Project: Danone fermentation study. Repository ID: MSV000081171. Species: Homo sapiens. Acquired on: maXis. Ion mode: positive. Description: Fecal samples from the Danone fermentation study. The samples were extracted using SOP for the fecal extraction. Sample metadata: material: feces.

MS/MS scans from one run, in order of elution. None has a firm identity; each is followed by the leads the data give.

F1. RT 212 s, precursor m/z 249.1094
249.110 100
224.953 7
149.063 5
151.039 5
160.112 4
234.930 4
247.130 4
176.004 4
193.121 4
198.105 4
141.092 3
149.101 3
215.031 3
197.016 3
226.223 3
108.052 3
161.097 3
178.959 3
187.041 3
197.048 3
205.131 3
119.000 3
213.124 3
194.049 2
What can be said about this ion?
Tentative composition C12H18NaO4+. This scan alone may not settle the call.

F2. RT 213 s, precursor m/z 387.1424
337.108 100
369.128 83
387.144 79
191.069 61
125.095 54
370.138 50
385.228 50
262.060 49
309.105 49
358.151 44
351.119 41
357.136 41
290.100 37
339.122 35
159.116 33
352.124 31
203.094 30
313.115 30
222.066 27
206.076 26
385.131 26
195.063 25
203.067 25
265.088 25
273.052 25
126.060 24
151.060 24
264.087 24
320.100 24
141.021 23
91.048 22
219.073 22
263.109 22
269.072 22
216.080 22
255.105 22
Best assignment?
Likely formula C21H22O7 ([M+H]+, ion C21H23O7+).

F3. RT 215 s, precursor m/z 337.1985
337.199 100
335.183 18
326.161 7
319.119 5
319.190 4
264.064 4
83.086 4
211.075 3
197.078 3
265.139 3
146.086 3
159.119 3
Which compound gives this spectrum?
Tentative composition C15H25N6O3+. This scan alone may not settle the call.

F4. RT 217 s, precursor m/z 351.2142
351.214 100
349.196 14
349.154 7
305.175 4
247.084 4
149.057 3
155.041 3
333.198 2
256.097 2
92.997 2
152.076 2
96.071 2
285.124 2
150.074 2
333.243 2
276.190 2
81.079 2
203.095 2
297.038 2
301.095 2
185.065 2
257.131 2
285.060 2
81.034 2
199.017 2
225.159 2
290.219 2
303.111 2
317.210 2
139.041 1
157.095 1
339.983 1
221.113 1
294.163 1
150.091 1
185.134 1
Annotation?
Tentative composition C20H31O5+. This scan alone may not settle the call.

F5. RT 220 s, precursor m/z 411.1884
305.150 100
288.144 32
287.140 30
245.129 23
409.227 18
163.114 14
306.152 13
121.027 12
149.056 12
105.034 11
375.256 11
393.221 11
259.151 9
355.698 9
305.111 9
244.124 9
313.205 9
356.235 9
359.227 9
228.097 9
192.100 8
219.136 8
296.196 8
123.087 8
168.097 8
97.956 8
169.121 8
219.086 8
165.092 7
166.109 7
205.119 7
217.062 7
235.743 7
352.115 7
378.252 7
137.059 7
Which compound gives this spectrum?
Tentative composition C21H28N2NaO5+. Confidence 0.68.
Peak formulas, by exact mass: 105.034 = C7H5O+; 121.027 = C5H6NaO2+; 137.059 = C8H9O2+; 169.121 = C10H17O2+; 192.100 = C9H15NNaO2+; 217.062 = C14H10NaO+; 352.115 = C18H19NNaO5+
Chance of each structure for C21H28N2O5 [M+Na]+: CC(NC(CCc1ccccc1)C(=O)O)C(=O)N1C(C(=O)O)CC2CCCC21 25%; none of these 75%

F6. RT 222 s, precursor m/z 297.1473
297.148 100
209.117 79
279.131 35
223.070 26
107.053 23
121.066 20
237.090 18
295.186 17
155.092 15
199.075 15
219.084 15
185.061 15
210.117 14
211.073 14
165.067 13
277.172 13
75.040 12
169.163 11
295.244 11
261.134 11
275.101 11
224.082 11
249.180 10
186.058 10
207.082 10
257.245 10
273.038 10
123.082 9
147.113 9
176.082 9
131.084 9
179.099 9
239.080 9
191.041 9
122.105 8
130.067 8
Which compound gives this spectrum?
Likely formula C19H20O3 ([M+H]+, ion C19H21O3+).

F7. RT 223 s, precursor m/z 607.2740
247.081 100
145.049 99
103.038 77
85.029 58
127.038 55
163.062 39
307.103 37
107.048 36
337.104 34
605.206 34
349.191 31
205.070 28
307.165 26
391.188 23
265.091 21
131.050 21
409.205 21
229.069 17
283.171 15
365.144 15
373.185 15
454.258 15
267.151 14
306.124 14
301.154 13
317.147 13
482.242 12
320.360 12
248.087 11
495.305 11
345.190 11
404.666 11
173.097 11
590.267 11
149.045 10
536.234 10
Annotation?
Tentative composition C31H43O12+. Confidence 0.59.
Peak formulas, by exact mass: 85.029 = C4H5O2+; 107.048 = C7H7O+; 127.038 = C6H7O3+; 131.050 = C9H7O+; 145.049 = C6H9O4+; 173.097 = C12H13O+; 205.070 = C8H13O6+; 229.069 = C10H13O6+; 247.081 = C10H15O7+; 265.091 = C10H17O8+; 306.124 = C20H18O3+•; 307.103 = C12H19O9+; 345.190 = C17H29O7+; 365.144 = C15H25O10+; 373.185 = C18H29O8+; 409.205 = C18H33O10+; 454.258 = C24H38O8+•
Chance of each structure for C31H42O12 [M+H]+: O=C(CCc1ccccc1)CC(CCc1ccccc1)OC1OC(COC2OC(CO)C(O)C(O)C2O)C(O)C(O)C1O 14%; none of these 86%

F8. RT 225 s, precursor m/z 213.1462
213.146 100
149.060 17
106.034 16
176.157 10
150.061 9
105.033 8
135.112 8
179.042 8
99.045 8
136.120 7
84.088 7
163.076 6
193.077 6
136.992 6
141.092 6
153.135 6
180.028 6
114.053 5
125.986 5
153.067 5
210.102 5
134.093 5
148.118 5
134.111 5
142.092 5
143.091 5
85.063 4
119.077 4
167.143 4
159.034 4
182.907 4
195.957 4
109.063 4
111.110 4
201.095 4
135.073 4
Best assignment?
Small ions: 141.092 C8H13O2+, 135.112 C5H15N2O2+. Formula: undetermined. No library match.
